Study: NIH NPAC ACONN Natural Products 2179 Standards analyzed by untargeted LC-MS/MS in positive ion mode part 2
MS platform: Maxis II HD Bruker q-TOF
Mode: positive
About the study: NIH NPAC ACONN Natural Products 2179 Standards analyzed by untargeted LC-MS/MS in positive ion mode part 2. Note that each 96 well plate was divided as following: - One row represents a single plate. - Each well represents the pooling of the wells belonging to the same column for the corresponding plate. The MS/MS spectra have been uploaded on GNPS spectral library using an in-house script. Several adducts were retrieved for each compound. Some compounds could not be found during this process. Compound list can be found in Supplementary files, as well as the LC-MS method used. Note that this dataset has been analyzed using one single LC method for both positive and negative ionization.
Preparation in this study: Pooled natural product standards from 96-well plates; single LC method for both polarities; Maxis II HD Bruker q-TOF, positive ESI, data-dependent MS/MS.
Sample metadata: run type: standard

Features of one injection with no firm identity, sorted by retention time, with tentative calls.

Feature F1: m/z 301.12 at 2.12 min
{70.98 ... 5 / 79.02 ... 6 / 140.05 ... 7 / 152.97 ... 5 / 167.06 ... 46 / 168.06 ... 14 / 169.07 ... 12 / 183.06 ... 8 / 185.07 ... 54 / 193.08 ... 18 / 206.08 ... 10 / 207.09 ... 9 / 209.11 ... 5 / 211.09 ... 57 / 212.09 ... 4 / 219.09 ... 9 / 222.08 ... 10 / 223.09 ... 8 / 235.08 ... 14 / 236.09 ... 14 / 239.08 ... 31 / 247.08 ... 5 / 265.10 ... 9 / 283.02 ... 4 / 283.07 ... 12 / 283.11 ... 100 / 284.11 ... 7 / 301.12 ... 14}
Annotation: Tentatively 3,4,5-trihydroxy-1-(9H-pyrido[3,4-b]indol-1-yl)pentan-1-one, O=C(CC(O)C(O)CO)c1nccc2c1[nH]c1ccccc12 (C16H16N2O4, [M+H]+). Likely class: Harmala alkaloids. Confidence 0.53.
Structure candidates for C16H16N2O4 [M+H]+, most likely first: 3,4,5-trihydroxy-1-(9H-pyrido[3,4-b]indol-1-yl)pentan-1-one, O=C(CC(O)C(O)CO)c1nccc2c1[nH]c1ccccc12, p=53%; not listed, p=47%

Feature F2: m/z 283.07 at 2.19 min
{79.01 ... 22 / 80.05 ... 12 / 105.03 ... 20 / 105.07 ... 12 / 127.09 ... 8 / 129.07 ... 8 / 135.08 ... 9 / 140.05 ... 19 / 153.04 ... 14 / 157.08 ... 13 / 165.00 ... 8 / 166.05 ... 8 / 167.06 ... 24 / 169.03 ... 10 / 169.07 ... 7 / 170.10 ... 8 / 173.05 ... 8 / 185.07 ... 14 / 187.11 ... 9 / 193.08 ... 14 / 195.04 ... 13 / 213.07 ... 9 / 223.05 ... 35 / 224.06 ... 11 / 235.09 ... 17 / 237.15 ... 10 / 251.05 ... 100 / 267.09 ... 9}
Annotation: Tentative composition C15H11N2O4+.

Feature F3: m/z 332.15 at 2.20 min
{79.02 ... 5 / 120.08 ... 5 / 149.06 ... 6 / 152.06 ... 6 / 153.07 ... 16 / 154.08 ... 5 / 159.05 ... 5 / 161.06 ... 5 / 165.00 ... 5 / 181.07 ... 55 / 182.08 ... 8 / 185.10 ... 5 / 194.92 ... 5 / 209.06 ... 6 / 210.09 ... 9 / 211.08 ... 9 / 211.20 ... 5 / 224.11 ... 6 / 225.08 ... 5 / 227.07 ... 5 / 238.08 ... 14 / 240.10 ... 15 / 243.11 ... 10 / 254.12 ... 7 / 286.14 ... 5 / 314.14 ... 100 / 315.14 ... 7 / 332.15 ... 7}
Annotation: Tentatively Tazettine, COC1C=CC23c4cc5c(cc4COC2(O)CN(C)C3C1)OCO5 (C18H21NO5, [M+H]+). Likely class: Amaryllidaceae alkaloids. Confidence 0.57.
Structure candidates for C18H21NO5 [M+H]+, most likely first: Tazettine, COC1C=CC23c4cc5c(cc4COC2(O)CN(C)C3C1)OCO5, p=57%; Pretazettine, COC1C=CC23c4cc5c(cc4C(O)OC2CN(C)C3C1)OCO5, p=27%; not listed, p=16%

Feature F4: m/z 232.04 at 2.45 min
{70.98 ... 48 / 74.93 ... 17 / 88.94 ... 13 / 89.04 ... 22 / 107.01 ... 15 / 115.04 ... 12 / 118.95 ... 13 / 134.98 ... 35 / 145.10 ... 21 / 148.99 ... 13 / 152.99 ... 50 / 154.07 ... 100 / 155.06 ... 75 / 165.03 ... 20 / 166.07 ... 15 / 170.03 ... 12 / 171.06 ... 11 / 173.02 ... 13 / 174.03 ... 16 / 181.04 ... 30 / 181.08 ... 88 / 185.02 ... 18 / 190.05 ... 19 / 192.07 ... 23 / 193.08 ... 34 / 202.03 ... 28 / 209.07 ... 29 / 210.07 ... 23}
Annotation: Tentative composition C13H7NNaO2+. Another ion of the same compound would help confirm this.

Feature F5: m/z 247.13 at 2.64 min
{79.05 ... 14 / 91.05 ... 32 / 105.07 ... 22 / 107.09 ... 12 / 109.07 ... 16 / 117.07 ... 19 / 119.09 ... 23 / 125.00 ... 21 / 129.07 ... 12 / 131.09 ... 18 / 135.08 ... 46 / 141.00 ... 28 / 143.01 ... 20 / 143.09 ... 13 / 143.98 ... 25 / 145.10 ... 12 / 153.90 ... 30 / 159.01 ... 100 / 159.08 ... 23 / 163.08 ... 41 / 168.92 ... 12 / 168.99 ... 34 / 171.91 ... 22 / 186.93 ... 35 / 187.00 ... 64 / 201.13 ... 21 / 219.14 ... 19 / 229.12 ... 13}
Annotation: Ion formula C15H19O3+; adduct and structure open.

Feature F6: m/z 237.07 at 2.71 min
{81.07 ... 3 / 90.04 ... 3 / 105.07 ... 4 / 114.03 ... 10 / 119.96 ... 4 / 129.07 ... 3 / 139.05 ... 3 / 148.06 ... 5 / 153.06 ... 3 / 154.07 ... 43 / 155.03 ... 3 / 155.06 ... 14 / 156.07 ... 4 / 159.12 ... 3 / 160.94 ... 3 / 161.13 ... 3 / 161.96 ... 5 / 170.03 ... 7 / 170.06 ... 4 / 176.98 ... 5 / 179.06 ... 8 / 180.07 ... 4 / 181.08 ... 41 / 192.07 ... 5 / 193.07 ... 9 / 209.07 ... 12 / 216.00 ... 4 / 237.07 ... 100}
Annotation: Tentative composition C14H9N2O2+. Confidence 0.88.
Structure candidates for C14H8N2O2 [M+H]+, most likely first: 11-Hydroxycanthin-6-one, O=c1cccc2c1c1cc[nH]c3ccc(=O)n2c31, p=18%; not listed, p=82%

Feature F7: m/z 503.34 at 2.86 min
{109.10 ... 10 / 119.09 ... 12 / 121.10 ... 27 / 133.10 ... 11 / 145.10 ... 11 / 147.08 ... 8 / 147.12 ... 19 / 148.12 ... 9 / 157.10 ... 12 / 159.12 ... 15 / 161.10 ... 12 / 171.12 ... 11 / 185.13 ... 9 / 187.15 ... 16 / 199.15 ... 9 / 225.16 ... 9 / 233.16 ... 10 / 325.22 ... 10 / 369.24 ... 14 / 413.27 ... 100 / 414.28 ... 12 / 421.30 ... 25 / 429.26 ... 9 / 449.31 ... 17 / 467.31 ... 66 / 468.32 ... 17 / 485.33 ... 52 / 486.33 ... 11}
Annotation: Tentative composition C30H47O6+. Confidence 0.84.

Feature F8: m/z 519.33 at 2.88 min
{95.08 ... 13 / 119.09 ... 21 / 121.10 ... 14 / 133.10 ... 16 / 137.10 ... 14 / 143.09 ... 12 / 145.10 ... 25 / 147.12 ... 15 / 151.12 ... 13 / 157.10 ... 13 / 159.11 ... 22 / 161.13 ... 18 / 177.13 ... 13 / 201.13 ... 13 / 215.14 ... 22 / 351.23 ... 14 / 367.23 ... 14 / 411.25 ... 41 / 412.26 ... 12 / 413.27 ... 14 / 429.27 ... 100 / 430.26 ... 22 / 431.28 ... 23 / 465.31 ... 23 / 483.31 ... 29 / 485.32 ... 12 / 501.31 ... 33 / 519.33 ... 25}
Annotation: Tentative composition C30H47O7+. Confidence 0.60.

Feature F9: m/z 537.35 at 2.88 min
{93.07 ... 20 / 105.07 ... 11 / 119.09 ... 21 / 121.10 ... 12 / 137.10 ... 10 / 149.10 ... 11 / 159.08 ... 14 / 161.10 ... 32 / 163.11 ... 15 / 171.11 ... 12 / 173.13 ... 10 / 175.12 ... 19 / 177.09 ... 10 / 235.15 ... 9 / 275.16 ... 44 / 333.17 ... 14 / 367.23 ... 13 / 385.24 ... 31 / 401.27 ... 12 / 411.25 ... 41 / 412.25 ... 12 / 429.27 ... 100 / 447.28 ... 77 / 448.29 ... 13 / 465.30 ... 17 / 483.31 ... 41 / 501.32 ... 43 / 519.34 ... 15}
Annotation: Tentative composition C30H49O8+. Confidence 0.63.

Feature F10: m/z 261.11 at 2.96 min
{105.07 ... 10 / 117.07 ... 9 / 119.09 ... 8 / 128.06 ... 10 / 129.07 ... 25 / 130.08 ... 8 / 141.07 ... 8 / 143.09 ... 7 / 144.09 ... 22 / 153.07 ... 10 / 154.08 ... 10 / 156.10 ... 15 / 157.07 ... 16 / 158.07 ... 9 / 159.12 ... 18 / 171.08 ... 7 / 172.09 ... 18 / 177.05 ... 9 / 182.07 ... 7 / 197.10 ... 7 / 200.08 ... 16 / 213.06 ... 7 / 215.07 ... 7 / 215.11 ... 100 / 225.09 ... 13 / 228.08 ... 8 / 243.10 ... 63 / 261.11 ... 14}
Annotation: C15H17O4+; most likely C15H16O4 as [M+H]+. No structure assigned. Confidence 0.81.

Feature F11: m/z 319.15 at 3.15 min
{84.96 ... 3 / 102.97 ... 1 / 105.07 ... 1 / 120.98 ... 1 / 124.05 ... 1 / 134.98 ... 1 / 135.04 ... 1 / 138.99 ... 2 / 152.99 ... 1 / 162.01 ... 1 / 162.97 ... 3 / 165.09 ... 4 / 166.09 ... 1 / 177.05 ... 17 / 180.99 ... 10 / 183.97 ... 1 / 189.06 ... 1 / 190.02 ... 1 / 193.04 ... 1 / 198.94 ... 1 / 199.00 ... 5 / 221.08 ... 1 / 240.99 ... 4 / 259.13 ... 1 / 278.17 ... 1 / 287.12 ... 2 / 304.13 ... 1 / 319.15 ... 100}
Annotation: Likely Ovalicine subst., COC1C(=O)CCC2(CO2)C1(O)C1(C)OC1CC=C(C)C (C16H24O5, [M+Na]+).

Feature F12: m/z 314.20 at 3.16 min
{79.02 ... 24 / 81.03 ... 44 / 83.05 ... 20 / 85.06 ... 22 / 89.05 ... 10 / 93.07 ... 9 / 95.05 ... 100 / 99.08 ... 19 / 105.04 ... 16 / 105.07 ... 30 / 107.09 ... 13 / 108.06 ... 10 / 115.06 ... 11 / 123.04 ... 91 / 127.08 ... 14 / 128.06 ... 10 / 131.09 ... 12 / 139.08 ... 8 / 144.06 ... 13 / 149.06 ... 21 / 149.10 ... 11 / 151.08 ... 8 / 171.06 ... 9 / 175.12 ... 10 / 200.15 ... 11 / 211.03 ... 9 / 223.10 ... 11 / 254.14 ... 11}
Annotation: Tentative composition C16H28NO5+. Confidence 0.58.
Structure candidates for C16H24O5 [M+NH4]+, most likely first: Ovalicine subst., COC1C(=O)CCC2(CO2)C1(O)C1(C)OC1CC=C(C)C, p=41%; not listed, p=59%

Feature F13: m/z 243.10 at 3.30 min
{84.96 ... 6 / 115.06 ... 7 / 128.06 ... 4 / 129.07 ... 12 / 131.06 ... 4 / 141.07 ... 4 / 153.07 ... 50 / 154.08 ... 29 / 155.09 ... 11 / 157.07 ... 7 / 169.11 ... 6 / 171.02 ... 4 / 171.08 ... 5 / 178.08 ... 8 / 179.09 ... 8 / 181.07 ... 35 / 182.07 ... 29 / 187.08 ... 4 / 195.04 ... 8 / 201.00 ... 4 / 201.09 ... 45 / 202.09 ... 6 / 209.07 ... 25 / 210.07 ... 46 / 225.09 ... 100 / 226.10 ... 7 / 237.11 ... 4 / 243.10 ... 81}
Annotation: C15H15O3+; most likely C15H14O3 as [M+H]+. No structure assigned. Confidence 0.76.
Structure candidates for C15H14O3 [M+H]+, most likely first: Dunnione, (S)-, CC1OC2=C(C(=O)C(=O)c3ccccc32)C1(C)C, p=39%; not listed, p=61%

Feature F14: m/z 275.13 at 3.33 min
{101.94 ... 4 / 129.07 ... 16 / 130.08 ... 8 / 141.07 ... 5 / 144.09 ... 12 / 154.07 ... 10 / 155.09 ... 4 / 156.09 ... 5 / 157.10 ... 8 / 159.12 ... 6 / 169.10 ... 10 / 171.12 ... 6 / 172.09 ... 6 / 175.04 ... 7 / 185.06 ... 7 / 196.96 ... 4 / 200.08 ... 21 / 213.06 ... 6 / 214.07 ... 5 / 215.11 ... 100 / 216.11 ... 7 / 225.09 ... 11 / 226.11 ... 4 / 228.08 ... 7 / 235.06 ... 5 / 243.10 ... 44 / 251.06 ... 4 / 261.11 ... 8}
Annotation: C16H19O4+; most likely C16H18O4 as [M+H]+. No structure assigned. Confidence 0.81.

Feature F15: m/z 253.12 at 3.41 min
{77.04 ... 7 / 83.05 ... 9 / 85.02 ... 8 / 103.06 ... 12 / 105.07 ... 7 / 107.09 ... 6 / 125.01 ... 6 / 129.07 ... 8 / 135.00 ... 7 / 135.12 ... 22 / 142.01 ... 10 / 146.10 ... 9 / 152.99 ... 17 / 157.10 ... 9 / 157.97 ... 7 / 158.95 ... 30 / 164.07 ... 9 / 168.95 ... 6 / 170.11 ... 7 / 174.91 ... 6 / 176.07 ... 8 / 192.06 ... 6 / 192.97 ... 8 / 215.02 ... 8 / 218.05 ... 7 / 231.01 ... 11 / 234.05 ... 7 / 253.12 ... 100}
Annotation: Tentative composition C15H18NaO2+. Another ion of the same compound would help confirm this.

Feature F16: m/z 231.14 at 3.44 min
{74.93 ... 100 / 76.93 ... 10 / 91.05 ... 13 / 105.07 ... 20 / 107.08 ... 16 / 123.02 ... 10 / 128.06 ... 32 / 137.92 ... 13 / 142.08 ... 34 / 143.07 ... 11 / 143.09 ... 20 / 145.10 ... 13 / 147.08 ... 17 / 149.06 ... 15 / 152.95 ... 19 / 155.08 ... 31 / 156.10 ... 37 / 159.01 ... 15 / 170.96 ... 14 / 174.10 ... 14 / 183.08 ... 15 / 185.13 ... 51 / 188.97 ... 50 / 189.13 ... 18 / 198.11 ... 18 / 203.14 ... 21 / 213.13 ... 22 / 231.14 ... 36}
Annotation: Ion formula C15H19O2+; adduct and structure open.

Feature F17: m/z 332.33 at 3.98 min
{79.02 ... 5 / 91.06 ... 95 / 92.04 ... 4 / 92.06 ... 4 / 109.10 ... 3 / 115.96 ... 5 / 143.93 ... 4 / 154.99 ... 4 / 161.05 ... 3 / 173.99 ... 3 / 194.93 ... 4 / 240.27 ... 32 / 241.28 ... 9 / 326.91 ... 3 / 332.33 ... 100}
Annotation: Tentatively Benzyl-dimethyl-tetradecylammonium, CCCCCCCCCCCCCC[N+](C)(C)Cc1ccccc1 or a related isomer (C23H42N, [M]+). This scan alone may not settle the call. Confidence 0.51.
Structure candidates, most likely first: Benzyl-dimethyl-tetradecylammonium, CCCCCCCCCCCCCC[N+](C)(C)Cc1ccccc1 as [M]+, p=51%; Piptamine(antibiotic), CCCCCCCCCCCCCCCN(C)Cc1ccccc1 as [M+H]+, p=6%; N-benzylhexadecan-1-amine, CCCCCCCCCCCCCCCCNCc1ccccc1 as [M+H]+, p=5%; not listed, p=38%

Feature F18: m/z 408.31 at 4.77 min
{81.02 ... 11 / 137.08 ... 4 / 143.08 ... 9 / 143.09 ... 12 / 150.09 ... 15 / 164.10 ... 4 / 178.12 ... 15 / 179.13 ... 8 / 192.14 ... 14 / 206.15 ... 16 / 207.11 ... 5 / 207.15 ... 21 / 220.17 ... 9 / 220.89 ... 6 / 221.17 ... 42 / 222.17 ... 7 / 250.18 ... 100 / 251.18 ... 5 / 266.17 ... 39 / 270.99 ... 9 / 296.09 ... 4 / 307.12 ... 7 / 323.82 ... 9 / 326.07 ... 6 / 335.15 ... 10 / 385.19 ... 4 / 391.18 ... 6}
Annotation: Tentative composition C24H42NO4+. Confidence 0.69.

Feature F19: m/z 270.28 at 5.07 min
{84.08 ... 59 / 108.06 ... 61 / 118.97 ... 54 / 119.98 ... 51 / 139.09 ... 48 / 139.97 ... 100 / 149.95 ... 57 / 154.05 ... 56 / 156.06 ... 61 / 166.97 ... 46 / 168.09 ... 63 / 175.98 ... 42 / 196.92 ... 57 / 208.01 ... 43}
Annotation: Tentative composition C17H36NO+. This scan alone may not settle the call.

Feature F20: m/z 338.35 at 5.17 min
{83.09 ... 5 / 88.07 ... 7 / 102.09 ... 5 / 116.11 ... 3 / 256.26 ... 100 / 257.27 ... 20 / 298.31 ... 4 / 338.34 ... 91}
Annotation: [M+H]+ of C22H43NO; probably N-cyclohexylhexadecanamide, CCCCCCCCCCCCCCCC(=O)NC1CCCCC1 or a near isomer. Likely class: Fatty Acyls. Confidence 0.74.
Structure candidates for C22H43NO [M+H]+, most likely first: N-cyclohexylhexadecanamide, CCCCCCCCCCCCCCCC(=O)NC1CCCCC1, p=74%; not listed, p=26%

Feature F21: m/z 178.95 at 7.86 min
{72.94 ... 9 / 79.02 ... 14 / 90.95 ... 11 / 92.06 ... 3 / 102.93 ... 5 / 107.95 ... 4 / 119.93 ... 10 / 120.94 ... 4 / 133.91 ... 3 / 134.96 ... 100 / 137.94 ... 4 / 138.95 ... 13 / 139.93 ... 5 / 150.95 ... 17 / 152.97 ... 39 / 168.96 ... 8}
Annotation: Reads as inorganic or metal-containing ion. Confidence 0.80.
